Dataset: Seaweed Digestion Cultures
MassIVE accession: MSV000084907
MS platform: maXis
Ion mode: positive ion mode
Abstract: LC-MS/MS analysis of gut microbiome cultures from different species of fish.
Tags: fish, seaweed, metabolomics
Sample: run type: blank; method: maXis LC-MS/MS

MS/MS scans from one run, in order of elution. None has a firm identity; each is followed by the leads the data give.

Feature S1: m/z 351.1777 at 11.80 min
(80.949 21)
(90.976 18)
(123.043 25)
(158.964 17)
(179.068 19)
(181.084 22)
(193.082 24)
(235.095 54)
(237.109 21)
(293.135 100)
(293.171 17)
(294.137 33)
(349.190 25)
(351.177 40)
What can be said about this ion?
Ion C17H28NaO6+, likely [M+Na]+ of C17H28O6; structure open. (p = 0.81).
Peak assignments: 351.177 C17H28NaO6+ (precursor) | 293.171 C15H26NaO4+ (loss of C2H2O2) | 293.135 C14H22NaO5+ (loss of C3H6O) | 235.095 C11H16NaO4+ | 181.084 C8H14NaO3+ | 179.068 C8H12NaO3+

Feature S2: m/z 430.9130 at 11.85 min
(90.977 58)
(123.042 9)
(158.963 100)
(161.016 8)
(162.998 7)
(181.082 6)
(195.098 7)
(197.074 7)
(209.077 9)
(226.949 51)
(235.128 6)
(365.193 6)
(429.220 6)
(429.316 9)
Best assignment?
Likely inorganic or metal-containing ion. (p = 0.80)

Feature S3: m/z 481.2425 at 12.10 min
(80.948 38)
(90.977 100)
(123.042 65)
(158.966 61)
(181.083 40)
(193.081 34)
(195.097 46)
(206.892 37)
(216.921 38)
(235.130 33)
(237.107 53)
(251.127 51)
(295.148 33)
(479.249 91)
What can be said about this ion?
Best ion formula, uncertain: C23H38NaO9+. A better scan would help confirm this. Some main peaks are unassigned, so the spectrum may be mixed.

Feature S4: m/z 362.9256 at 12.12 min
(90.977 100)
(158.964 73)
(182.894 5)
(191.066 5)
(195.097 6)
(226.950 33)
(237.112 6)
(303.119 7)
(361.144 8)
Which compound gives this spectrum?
Likely inorganic or metal-containing ion. (p = 0.80)

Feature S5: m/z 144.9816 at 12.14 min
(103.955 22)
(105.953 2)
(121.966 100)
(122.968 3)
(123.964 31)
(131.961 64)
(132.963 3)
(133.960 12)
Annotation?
Likely inorganic or metal-containing ion. A better scan would help confirm this. (p = 0.53)

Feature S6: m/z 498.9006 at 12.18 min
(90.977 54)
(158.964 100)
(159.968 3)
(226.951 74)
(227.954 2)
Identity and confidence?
Probably not a sample metabolite as such: salt cluster ion, C7H3O10F6Na6+. (p = 0.96)

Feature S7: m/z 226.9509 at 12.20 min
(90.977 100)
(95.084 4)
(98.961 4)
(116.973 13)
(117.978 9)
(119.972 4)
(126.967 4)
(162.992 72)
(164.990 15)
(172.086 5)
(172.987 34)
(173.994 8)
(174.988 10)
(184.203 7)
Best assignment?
Probably not a sample metabolite as such: salt cluster ion, C3H3O6Na4+. (p = 0.95)

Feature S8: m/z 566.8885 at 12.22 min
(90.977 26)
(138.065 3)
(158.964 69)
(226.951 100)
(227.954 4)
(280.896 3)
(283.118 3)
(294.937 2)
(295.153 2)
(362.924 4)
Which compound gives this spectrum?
Likely inorganic or metal-containing ion. (p = 0.80)

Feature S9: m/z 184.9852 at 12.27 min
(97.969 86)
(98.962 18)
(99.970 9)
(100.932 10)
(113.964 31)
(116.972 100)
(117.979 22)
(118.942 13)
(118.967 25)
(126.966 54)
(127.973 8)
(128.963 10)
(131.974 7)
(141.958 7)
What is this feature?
Likely inorganic or metal-containing ion. (p = 0.80)

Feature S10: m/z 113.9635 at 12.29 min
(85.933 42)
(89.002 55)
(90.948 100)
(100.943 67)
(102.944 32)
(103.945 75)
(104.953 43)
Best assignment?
Likely inorganic or metal-containing ion. A better scan would help confirm this. (p = 0.76)

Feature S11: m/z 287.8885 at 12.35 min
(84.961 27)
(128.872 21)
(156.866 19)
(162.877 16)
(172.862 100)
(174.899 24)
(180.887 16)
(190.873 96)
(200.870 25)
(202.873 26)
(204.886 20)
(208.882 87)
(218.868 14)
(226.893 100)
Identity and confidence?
Likely inorganic or metal-containing ion. (p = 0.80)

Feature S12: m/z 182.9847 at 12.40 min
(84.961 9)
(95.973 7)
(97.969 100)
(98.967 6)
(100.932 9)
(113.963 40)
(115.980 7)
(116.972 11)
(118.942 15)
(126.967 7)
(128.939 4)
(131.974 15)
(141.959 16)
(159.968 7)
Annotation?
Likely inorganic or metal-containing ion. (p = 0.80)

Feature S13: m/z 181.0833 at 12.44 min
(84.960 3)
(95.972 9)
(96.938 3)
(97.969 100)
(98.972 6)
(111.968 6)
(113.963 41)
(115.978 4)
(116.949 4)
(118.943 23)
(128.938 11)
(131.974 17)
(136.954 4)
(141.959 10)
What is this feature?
Likely inorganic or metal-containing ion. (p = 0.80)

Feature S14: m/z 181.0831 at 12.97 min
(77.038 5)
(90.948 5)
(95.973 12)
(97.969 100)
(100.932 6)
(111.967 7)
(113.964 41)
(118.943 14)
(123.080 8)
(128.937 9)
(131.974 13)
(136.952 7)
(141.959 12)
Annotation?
Likely inorganic or metal-containing ion. (p = 0.80)
